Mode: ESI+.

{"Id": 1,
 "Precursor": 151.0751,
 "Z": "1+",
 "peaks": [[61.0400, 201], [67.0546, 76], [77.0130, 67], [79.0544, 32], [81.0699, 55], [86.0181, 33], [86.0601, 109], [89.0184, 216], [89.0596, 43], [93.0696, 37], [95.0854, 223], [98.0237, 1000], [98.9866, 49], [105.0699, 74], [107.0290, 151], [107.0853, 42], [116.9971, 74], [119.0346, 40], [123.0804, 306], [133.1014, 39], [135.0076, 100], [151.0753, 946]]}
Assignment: Composition C9H11O2+; not identified further. Possibly formed in the source. Some main peaks are unassigned, so the spectrum may be mixed. tR 256 s.

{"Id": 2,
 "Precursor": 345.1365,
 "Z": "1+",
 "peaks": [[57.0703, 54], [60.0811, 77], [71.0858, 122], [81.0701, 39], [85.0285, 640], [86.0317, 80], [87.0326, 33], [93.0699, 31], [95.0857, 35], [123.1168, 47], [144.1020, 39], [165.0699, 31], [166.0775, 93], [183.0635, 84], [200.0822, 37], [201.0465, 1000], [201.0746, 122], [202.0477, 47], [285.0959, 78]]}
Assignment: Likely De(carboxymethoxy) cetirizine acetic acid, O=C(O)CN1CCN(C(c2ccccc2)c2ccc(Cl)cc2)CC1 (C19H21ClN2O2, [M+H]+). Class: Benzene and substituted derivatives. Confidence 0.71. tR 257 s.
Possible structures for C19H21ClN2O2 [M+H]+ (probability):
De(carboxymethoxy) cetirizine acetic acid, O=C(O)CN1CCN(C(c2ccccc2)c2ccc(Cl)cc2)CC1, p=0.71
none of these, p=0.29
Annotated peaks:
57.0703: C4H9+
60.0811: C3H10N+
71.0858: C5H11+
85.0285: C4H5O2+
123.1168: C9H15+
201.0465: C13H10Cl+ (piece *C(c1ccccc1)c1ccc(Cl)cc1)

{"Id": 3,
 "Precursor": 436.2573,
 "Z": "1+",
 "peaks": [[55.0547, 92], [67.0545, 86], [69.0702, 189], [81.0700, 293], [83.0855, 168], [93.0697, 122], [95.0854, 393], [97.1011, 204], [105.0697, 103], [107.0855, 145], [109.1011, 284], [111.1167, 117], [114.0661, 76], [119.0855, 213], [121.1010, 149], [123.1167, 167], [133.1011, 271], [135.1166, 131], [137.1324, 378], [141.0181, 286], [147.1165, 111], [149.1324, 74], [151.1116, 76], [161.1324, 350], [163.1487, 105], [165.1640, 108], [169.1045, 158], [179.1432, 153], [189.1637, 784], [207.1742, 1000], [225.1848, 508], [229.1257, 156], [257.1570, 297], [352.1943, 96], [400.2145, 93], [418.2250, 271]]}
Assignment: Fragments with one fitting formula: 165.1640 C12H21+, 163.1487 C12H19+, 161.1324 C12H17+, 151.1116 C10H15O+, 149.1324 C11H17+, 147.1165 C11H15+, 137.1324 C10H17+, 135.1166 C10H15+, 133.1011 C10H13+, 123.1167 C9H15+, 121.1010 C9H13+, 119.0855 C9H11+, 114.0661 C4H8N3O+, 111.1167 C8H15+, 109.1011 C8H13+, 107.0855 C8H11+, 105.0697 C8H9+, 97.1011 C7H13+, 95.0854 C7H11+, 93.0697 C7H9+, 83.0855 C6H11+, 81.0700 C6H9+, 69.0702 C5H9+, 67.0545 C5H7+, 55.0547 C4H7+. tR 259 s.

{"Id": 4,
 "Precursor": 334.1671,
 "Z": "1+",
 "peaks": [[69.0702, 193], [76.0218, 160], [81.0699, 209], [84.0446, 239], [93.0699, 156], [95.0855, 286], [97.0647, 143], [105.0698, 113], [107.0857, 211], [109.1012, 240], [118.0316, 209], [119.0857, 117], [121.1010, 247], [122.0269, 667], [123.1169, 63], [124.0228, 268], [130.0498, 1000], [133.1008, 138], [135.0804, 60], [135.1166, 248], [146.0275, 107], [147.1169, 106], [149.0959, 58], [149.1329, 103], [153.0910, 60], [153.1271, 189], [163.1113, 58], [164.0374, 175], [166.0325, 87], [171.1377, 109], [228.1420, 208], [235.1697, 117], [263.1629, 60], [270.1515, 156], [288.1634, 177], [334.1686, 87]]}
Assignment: Tentative composition C15H28NO5S+. Confidence 0.63. tR 259 s.
Annotated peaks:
69.0702: C5H9+
76.0218: C2H6NS+
81.0699: C6H9+
84.0446: C4H6NO+
93.0699: C7H9+
95.0855: C7H11+
97.0647: C6H9O+
105.0698: C8H9+
107.0857: C8H11+
109.1012: C8H13+
118.0316: C4H8NOS+
119.0857: C9H11+
121.1010: C9H13+
122.0269: C3H8NO2S+
123.1169: C9H15+
130.0498: C5H8NO3+
133.1008: C10H13+
135.0804: C9H11O+
135.1166: C10H15+
146.0275: C5H8NO2S+
147.1169: C11H15+
149.0959: C10H13O+
149.1329: C11H17+
153.0910: C9H13O2+
153.1271: C10H17O+
163.1113: C11H15O+
164.0374: C5H10NO3S+
166.0325: C8H8NOS+
171.1377: C10H19O2+
228.1420: C12H22NOS+
235.1697: C15H23O2+ (loss of H5NO3S)
270.1515: C14H24NO2S+ (loss of CH2O2 + H2O)
288.1634: C14H26NO3S+ (loss of CH2O2)
334.1686: C15H28NO5S+ precursor

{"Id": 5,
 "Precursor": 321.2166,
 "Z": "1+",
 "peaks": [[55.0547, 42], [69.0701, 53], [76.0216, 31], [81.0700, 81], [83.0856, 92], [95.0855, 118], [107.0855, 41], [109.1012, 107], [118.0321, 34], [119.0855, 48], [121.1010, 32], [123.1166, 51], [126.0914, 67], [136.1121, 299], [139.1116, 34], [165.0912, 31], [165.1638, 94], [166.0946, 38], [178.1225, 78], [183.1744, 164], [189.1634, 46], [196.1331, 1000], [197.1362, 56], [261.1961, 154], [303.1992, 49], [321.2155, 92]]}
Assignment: Tentative composition C18H29N2O3+. Confidence 0.81. tR 260 s.
Annotated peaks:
55.0547: C4H7+
69.0701: C5H9+
81.0700: C6H9+
83.0856: C6H11+
95.0855: C7H11+
107.0855: C8H11+
109.1012: C8H13+
119.0855: C9H11+
123.1166: C9H15+
126.0914: C7H12NO+
136.1121: C9H14N+
165.1638: C12H21+
178.1225: C11H16NO+
183.1744: C12H23O+
189.1634: C14H21+
196.1331: C11H18NO2+
261.1961: C16H25N2O+ (loss of C2H4O2)
321.2155: C18H29N2O3+ precursor

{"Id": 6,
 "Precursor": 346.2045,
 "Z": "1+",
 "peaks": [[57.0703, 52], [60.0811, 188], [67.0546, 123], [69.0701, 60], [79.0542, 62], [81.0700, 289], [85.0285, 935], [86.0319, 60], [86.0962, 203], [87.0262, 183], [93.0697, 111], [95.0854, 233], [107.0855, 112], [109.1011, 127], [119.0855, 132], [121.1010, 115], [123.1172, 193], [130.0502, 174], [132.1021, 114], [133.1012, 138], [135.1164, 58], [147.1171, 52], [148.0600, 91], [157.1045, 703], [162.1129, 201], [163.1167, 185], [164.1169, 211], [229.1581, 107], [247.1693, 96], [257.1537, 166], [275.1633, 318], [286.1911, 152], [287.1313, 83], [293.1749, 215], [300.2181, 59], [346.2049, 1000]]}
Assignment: Fragments with one fitting formula: 162.1129 C7H16NO3+, 147.1171 C11H15+, 135.1164 C10H15+, 133.1012 C10H13+, 132.1021 C6H14NO2+, 130.0502 C5H8NO3+, 123.1172 C9H15+, 121.1010 C9H13+, 119.0855 C9H11+, 109.1011 C8H13+, 107.0855 C8H11+, 95.0854 C7H11+, 93.0697 C7H9+, 86.0962 C5H12N+, 85.0285 C4H5O2+, 81.0700 C6H9+, 79.0542 C6H7+, 69.0701 C5H9+, 67.0546 C5H7+, 60.0811 C3H10N+, 57.0703 C4H9+. Often a marker: 86.0962 (leucine or isoleucine immonium), 85.0285 (the acylcarnitine marker); isomers are possible. Ranked ion formulas (unconfirmed): C17H32NO4S+, score 0.50. tR 262 s.

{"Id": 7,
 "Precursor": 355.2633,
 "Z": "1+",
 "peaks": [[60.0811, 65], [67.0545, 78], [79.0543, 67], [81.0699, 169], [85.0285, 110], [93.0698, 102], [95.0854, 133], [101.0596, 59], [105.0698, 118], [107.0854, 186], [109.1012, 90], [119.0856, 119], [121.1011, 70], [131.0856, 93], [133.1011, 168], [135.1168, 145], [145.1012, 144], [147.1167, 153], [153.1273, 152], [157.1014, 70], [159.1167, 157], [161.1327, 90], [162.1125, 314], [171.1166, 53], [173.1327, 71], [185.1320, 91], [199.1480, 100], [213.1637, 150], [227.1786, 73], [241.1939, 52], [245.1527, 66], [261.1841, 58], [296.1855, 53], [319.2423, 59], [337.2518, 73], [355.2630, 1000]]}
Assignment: Tentative composition C24H35O2+. Confidence 0.79. tR 262 s.
Annotated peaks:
67.0545: C5H7+
79.0543: C6H7+
81.0699: C6H9+
85.0285: C4H5O2+
93.0698: C7H9+
95.0854: C7H11+
101.0596: C5H9O2+
105.0698: C8H9+
107.0854: C8H11+
109.1012: C8H13+
119.0856: C9H11+
121.1011: C9H13+
131.0856: C10H11+
133.1011: C10H13+
135.1168: C10H15+
145.1012: C11H13+
147.1167: C11H15+
153.1273: C10H17O+
157.1014: C12H13+
159.1167: C12H15+
161.1327: C12H17+
171.1166: C13H15+
173.1327: C13H17+
185.1320: C14H17+
199.1480: C15H19+
213.1637: C16H21+
227.1786: C17H23+
241.1939: C18H25+
245.1527: C16H21O2+
261.1841: C17H25O2+ (loss of C7H10)
319.2423: C24H31+ (loss of 2 H2O)
337.2518: C24H33O+ (loss of H2O)
355.2630: C24H35O2+ precursor

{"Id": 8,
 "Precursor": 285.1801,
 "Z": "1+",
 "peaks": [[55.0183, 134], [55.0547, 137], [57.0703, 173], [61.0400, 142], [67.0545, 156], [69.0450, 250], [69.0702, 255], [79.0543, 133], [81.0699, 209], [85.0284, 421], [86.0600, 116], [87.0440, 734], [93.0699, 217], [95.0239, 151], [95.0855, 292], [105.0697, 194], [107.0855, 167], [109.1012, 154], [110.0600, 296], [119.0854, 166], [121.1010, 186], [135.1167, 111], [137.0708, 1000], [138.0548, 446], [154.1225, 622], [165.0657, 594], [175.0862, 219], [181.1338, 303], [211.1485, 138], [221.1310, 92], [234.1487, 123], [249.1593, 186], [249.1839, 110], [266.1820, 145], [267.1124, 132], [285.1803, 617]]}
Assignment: Neutral losses: 2 H2O to 249.1593. Ranked ion formulas (unconfirmed): C14H25N2O4+, score 0.90. The first would be C14H24N2O4 as [M+H]+. Assuming C14H25N2O4+: fragment formulas: 249.1593 C14H21N2O2+, 181.1338 C10H17N2O+, 154.1225 C9H16NO+, 138.0548 C7H8NO2+, 137.0708 C7H9N2O+, 135.1167 C10H15+, 121.1010 C9H13+, 119.0854 C9H11+, 110.0600 C6H8NO+, 109.1012 C8H13+, 107.0855 C8H11+, 105.0697 C8H9+, 95.0855 C7H11+, 95.0239 C4H3N2O+, 93.0699 C7H9+, 87.0440 C4H7O2+, 86.0600 C4H8NO+, 85.0284 C4H5O2+, 81.0699 C6H9+, 79.0543 C6H7+, 69.0702 C5H9+, 69.0450 C3H5N2+, 67.0545 C5H7+, 57.0703 C4H9+, 55.0547 C4H7+, 55.0183 C3H3O+. tR 262 s.

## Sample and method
Sample origin: Homo sapiens
Acquired on: Q Exactive
Study design: Urine from children with or without type 1 diabetes and with normal weight or overweight was profiled by untargeted LC-MS/MS. The dataset served as a test set for Ion Identity Molecular Networking. Solvent blanks were included.
Material: urine
Method: C18 RP-UHPLC, positive mode, Q Exactive
Project: IIN - Seed Urine Data
Repository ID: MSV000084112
